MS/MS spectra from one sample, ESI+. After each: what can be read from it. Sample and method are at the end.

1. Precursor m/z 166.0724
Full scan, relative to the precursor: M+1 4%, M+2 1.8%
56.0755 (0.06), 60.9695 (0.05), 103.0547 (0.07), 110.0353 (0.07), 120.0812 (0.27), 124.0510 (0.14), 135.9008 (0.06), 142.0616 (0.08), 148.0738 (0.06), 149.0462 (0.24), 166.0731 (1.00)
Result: [M+H]+ of C6H7N5O; best candidate, uncertain: 7-MeG, Cn1cnc2nc(N)nc(O)c21. It comes off at 175 s. Energy setting: 35.

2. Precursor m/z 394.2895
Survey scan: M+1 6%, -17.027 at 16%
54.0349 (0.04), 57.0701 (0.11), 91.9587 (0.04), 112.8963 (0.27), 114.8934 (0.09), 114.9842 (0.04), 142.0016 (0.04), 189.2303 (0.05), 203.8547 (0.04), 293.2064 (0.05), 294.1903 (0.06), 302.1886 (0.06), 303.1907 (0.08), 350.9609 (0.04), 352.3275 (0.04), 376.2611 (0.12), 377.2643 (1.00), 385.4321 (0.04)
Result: Ion formula probably C21H37N4O3+. What was isolated is the M+1 isotope of that ion. It comes off at 177 s. Energy setting: 35.

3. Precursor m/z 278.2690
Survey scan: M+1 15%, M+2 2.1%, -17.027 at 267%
50.9072 (0.03), 57.0702 (0.37) (C4H9+), 59.0495 (1.00) (C3H7O+), 71.0860 (0.31) (C5H11+), 85.1016 (0.19) (C6H13+), 103.0759 (0.69) (C5H11O2+), 121.0863 (0.11) (C5H13O3+), 138.0554 (0.06), 149.0240 (0.08), 158.8394 (0.03), 219.0577 (0.08)
Result: Tentatively 1-[2-(2-methoxyethoxy)ethoxy]decane, CCCCCCCCCCOCCOCCOC or a related isomer (C15H32O3, [M+NH4]+). Estimated probability 0.52. It comes off at 176 s. Energy setting: 35.
Possible structures for C15H32O3 [M+NH4]+ (probability): 1-[2-(2-methoxyethoxy)ethoxy]decane, CCCCCCCCCCOCCOCCOC (0.52); 2-(1-decoxypropan-2-yloxy)ethanol, CCCCCCCCCCOCC(C)OCCO (0.04); none of these (0.44)

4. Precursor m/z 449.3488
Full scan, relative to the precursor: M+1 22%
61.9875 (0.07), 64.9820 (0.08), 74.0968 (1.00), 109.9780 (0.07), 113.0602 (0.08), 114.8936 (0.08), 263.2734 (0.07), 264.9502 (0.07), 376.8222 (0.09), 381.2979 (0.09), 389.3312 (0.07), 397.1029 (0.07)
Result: Formula candidates: C25H45N4O3+ (score 0.31, explains 51%). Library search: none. It comes off at 175 s. Energy setting: 35.

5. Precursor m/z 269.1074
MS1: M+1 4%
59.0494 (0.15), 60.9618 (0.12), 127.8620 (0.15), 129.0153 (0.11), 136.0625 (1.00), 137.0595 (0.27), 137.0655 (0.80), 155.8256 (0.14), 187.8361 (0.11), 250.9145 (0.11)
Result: Ion formula C10H14N5O4+; adduct and structure open. What was isolated is the M+1 isotope of that ion. It comes off at 177 s. Energy setting: 35.

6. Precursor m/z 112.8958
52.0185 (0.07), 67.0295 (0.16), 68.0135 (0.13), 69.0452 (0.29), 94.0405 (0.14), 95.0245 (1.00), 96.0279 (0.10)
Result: No formula scored well. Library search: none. It comes off at 178 s. Energy setting: 35.

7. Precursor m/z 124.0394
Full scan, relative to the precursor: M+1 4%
53.0388 (0.05) (C4H5+), 78.0341 (0.07) (C5H4N+), 80.0499 (0.47) (C5H6N+), 90.0057 (0.04), 96.0448 (0.21) (C5H6NO+), 124.0399 (1.00) (precursor)
Result: [M+H]+ of C6H5NO2; best candidate, uncertain: nicotinic acid, O=C(O)c1cccnc1. Estimated probability 0.63. It comes off at 177 s. Energy setting: 35.
Possible structures for C6H5NO2 [M+H]+ (probability): nicotinic acid, O=C(O)c1cccnc1 (0.63); Isonicotinic acid, O=C(O)c1ccncc1 (0.09); none of these (0.28)

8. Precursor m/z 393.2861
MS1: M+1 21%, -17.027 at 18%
57.0703 (0.07) (C4H9+), 209.1292 (0.05) (C11H17N2O2+), 292.2025 (0.04) (C16H26N3O2+), 293.1870 (0.04) (C16H25N2O3+), 302.1874 (0.09), 376.2609 (1.00) (C21H34N3O3+)
Result: [M+NH4]+ of C21H33N3O3; best candidate, uncertain: CC(C)(C)C(=O)Nc1cc(NC(=O)C(C)(C)C)cc(NC(=O)C(C)(C)C)c1. Likely class: Benzene and substituted derivatives. Estimated probability 0.65. It comes off at 176 s. Energy setting: 35.
Possible structures for C21H33N3O3 [M+NH4]+ (probability): CC(C)(C)C(=O)Nc1cc(NC(=O)C(C)(C)C)cc(NC(=O)C(C)(C)C)c1 (0.65); N-[3,5-bis(2-methylbutanoylamino)phenyl]-2-methylbutanamide, CCC(C)C(=O)Nc1cc(NC(=O)C(C)CC)cc(NC(=O)C(C)CC)c1 (0.05); none of these (0.30)

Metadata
Sample origin: Vibrio cholerae
Mass spectrometer: Thermo Fusion Orbitrap
Strain: N16961 background
Method: hilic pos
Material: bacterial cells
This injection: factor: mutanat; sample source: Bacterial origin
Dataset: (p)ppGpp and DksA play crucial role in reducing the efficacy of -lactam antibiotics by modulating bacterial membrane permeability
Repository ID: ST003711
